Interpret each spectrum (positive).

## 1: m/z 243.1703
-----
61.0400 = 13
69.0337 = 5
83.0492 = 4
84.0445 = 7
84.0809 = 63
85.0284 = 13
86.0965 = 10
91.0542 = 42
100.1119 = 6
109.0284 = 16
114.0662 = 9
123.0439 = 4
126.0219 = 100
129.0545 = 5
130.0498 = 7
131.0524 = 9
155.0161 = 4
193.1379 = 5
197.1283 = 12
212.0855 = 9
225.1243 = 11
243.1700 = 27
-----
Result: Likely formula C12H22N2O3 ([M+H]+, ion C12H23N2O3+). It comes off at 56 s.
Peak assignments: 69.0337: C4H5O+ loss of C8H18N2O2; 83.0492: C5H7O+ loss of C7H16N2O2; 84.0445: C4H6NO+ loss of C8H17NO2; 84.0809: C5H10N+ loss of C7H13NO3; 85.0284: C4H5O2+ loss of C8H18N2O; 86.0965: C5H12N+ loss of C7H11NO3; 91.0542: C7H7+ loss of C5H16N2O3; 100.1119: C6H14N+ loss of C6H9NO3; 109.0284: C6H5O2+ loss of C6H18N2O; 123.0439: C7H7O2+ loss of C5H16N2O; 129.0545: C6H9O3+ loss of C6H14N2; 130.0498: C5H8NO3+ loss of C7H15N; 197.1283: C10H17N2O2+ loss of C2H6O; 243.1700: precursor

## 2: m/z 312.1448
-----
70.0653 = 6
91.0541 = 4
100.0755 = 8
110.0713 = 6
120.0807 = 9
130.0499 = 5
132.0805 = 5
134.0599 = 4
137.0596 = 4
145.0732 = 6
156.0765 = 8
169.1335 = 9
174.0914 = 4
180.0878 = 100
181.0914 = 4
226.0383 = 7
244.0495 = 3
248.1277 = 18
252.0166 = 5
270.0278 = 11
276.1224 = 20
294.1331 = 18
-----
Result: Likely formula C15H21NO6 ([M+H]+, ion C15H22NO6+). It comes off at 46 s.

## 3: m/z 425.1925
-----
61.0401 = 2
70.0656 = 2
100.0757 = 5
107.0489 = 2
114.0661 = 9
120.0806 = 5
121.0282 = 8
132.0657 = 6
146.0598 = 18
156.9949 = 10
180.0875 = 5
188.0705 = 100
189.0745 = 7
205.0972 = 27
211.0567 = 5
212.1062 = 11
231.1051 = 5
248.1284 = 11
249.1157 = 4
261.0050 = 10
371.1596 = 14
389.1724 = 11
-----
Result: Best ion formula, uncertain: C21H25N6O4+. It comes off at 52 s.
Peak assignments: 100.0757: C5H10NO+; 114.0661: C4H8N3O+; 120.0806: C8H10N+; 121.0282: C7H5O2+; 132.0657: C5H10NO3+; 146.0598: C9H8NO+; 180.0875: C7H10N5O+; 188.0705: C11H10NO2+; 205.0972: C11H13N2O2+; 211.0567: C6H7N6O3+; 212.1062: C14H14NO+; 248.1284: C14H18NO3+ loss of C7H7N5O; 371.1596: C18H21N5O4+•; 389.1724: C21H21N6O2+ loss of 2 H2O

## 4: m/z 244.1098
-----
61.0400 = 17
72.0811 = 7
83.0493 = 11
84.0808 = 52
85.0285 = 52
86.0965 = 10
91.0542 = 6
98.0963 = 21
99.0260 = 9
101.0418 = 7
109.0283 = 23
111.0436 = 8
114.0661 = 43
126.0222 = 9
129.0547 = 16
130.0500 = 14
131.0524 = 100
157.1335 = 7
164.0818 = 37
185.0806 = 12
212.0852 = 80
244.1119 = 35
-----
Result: Fragments with one fitting formula: 157.1335 C8H17N2O+, 114.0661 C4H8N3O+, 109.0283 C6H5O2+, 98.0963 C6H12N+, 91.0542 C7H7+, 86.0965 C5H12N+, 85.0285 C4H5O2+, 84.0808 C5H10N+, 83.0493 C5H7O+, 72.0811 C4H10N+. Formula: undetermined. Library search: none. It comes off at 62 s.

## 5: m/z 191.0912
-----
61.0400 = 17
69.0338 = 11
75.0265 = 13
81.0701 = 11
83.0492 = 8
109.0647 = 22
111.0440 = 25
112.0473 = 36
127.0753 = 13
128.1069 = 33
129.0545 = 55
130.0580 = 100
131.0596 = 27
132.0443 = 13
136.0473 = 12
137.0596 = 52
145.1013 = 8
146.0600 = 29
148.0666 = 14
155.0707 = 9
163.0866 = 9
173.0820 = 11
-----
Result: Likely formula C8H14O5 ([M+H]+, ion C8H15O5+). Some main peaks are unassigned, so the spectrum may be mixed. It comes off at 52 s.

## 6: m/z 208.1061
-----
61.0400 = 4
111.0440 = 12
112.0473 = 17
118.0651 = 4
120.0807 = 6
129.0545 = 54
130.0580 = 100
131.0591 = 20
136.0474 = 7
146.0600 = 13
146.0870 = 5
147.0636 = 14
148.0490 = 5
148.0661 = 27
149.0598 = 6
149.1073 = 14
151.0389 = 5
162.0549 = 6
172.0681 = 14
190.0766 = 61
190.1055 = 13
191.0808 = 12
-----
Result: Fragments with one fitting formula: 149.1073 C9H13N2+, 129.0545 C6H9O3+, 120.0807 C8H10N+, 111.0440 C6H7O2+. Formula: undetermined. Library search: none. It comes off at 54 s.

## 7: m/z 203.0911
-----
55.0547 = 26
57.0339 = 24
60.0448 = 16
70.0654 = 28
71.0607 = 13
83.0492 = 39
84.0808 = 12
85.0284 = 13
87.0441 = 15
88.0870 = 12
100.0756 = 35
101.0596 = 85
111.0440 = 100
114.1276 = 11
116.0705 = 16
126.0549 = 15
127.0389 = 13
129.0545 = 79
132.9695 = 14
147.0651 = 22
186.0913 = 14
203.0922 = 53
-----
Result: Neutral losses: C6H10O4 to 57.0339. Fragments with one fitting formula: 129.0545 C6H9O3+, 127.0389 C6H7O3+, 126.0549 C6H8NO2+, 111.0440 C6H7O2+, 101.0596 C5H9O2+, 100.0756 C5H10NO+, 88.0870 C3H10N3+, 87.0441 C4H7O2+, 85.0284 C4H5O2+, 84.0808 C5H10N+, 83.0492 C5H7O+, 71.0607 C3H7N2+, 70.0654 C4H8N+, 60.0448 C2H6NO+, 57.0339 C3H5O+, 55.0547 C4H7+. Formula: undetermined. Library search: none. It comes off at 46 s.

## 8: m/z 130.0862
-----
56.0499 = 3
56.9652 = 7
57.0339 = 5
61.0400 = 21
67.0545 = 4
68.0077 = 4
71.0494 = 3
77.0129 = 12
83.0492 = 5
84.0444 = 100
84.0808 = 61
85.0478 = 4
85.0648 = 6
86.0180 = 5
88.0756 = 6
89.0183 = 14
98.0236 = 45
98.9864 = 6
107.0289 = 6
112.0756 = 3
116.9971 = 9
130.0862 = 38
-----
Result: Likely formula C6H11NO2 ([M+H]+, ion C6H12NO2+). It comes off at 69 s.
Peak assignments: 57.0339: C3H5O+ loss of C3H7NO; 67.0545: C5H7+ loss of CH5NO2; 83.0492: C5H7O+ loss of CH5NO; 84.0444: C4H6NO+ loss of C2H6O; 84.0808: C5H10N+ loss of CH2O2; 85.0648: C5H9O+ loss of CH3NO; 88.0756: C4H10NO+ loss of C2H2O; 130.0862: precursor

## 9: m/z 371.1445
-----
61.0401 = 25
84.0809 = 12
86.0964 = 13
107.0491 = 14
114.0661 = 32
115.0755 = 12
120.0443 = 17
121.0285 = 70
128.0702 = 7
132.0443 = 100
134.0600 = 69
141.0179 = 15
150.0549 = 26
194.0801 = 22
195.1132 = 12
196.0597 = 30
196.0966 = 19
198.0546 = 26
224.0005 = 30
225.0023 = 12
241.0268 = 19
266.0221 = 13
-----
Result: Likely formula C16H22N2O8 ([M+H]+, ion C16H23N2O8+). It comes off at 47 s.
Peak assignments: 84.0809: C5H10N+; 86.0964: C5H12N+; 107.0491: C7H7O+; 115.0755: C6H11O2+; 120.0443: C7H6NO+; 121.0285: C7H5O2+; 128.0702: C6H10NO2+; 132.0443: C8H6NO+; 134.0600: C8H8NO+; 141.0179: C6H5O4+; 150.0549: C8H8NO2+; 195.1132: C10H15N2O2+ loss of C6H8O6; 196.0597: C9H10NO4+ loss of C7H13NO4; 196.0966: C10H14NO3+ loss of C6H9NO5; 198.0546: C12H8NO2+ loss of C4H15NO6

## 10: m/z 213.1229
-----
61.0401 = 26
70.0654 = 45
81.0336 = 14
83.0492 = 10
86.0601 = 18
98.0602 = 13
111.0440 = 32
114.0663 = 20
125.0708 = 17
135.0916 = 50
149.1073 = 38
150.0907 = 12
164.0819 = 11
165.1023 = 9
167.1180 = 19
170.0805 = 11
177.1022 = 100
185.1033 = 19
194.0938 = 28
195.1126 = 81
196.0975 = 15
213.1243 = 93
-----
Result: Likely formula C10H16N2O3 ([M+H]+, ion C10H17N2O3+). This scan alone may not settle the call. It comes off at 54 s.
Peak assignments: 70.0654: C4H8N+ loss of C6H9NO3; 81.0336: C5H5O+ loss of C5H12N2O2; 83.0492: C5H7O+ loss of C5H10N2O2; 86.0601: C4H8NO+ loss of C6H9NO2; 98.0602: C5H8NO+ loss of C5H9NO2; 111.0440: C6H7O2+ loss of C4H10N2O; 125.0708: C6H9N2O+ loss of C4H8O2; 135.0916: C8H11N2+ loss of C2H6O3; 149.1073: C9H13N2+ loss of CH2O2 + H2O; 150.0907: C9H12NO+ loss of CH5NO2; 165.1023: C9H13N2O+ loss of CH4O2; 167.1180: C9H15N2O+ loss of CH2O2; 170.0805: C8H12NO3+ loss of C2H5N; 177.1022: C10H13N2O+ loss of 2 H2O; 195.1126: C10H15N2O2+ loss of H2O; 196.0975: C10H14NO3+ loss of NH3; 213.1243: precursor

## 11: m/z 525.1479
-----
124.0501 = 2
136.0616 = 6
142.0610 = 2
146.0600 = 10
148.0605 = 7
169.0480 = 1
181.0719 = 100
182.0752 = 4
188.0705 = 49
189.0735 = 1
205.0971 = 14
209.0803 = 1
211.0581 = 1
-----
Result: Fragments with one fitting formula: 148.0605 C5H10NO4+, 136.0616 C5H6N5+. Formula: undetermined. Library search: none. It comes off at 56 s.

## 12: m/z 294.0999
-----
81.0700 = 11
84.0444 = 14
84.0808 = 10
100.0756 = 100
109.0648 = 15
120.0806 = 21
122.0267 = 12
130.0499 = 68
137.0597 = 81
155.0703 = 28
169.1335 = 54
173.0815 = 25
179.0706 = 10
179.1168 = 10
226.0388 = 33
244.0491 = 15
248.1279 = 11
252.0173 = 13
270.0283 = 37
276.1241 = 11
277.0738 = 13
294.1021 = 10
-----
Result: Likely formula C11H19NO6S ([M+H]+, ion C11H20NO6S+). Likely class: Carboxylic acids and derivatives. This scan alone may not settle the call. It comes off at 48 s.
Peak assignments: 81.0700: C6H9+; 84.0444: C4H6NO+; 84.0808: C5H10N+; 100.0756: C5H10NO+ loss of C6H10O5S; 109.0648: C7H9O+ loss of C4H11NO5S; 120.0806: C8H10N+ loss of C3H10O6S; 122.0267: C3H8NO2S+ loss of C8H12O4; 130.0499: C5H8NO3+ loss of C6H12O3S; 137.0597: C8H9O2+ loss of C3H11NO4S; 155.0703: C8H11O3+ loss of C3H9NO3S; 173.0815: C8H13O4+ loss of C3H7NO2S; 179.0706: C10H11O3+ loss of CH9NO3S; 226.0388: C6H12NO6S+ loss of C5H8; 277.0738: C11H17O6S+ loss of NH3; 294.1021: precursor

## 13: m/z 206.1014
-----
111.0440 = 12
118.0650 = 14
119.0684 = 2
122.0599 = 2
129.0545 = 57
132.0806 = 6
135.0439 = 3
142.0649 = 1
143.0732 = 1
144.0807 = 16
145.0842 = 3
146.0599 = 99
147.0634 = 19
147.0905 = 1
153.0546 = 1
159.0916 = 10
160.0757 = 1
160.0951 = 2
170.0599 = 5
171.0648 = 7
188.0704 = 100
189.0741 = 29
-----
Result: [M+H]+ of C11H12N2O2, probably Tryptophan, NC(Cc1c[nH]c2ccccc12)C(=O)O. The selected precursor is its M+1 isotope peak. It comes off at 55 s.

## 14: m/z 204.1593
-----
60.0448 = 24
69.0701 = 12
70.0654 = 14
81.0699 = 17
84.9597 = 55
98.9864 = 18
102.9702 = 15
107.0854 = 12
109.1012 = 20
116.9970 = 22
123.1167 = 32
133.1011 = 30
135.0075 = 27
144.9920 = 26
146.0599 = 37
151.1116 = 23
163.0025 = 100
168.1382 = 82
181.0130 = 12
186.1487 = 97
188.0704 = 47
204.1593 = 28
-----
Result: Likely formula C10H21NO3 ([M+H]+, ion C10H22NO3+). It comes off at 71 s.

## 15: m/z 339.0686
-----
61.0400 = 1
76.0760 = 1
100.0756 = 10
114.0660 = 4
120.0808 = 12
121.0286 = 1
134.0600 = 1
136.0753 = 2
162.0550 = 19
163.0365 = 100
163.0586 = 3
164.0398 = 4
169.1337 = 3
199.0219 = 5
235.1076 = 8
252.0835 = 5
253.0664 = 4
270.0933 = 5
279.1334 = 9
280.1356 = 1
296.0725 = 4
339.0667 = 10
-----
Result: Neutral losses: C6H8O6 to 163.0365. Fragments with one fitting formula: 120.0808 C8H10N+, 100.0756 C5H10NO+. Formula: undetermined. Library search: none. It comes off at 48 s.

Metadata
Organism or sample type: Homo sapiens
Instrument: Q Exactive
Study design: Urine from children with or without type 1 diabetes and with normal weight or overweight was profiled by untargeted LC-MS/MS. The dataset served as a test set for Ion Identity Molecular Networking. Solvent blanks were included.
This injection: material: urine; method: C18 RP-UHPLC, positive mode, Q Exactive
Dataset: IIN - Seed Urine Data
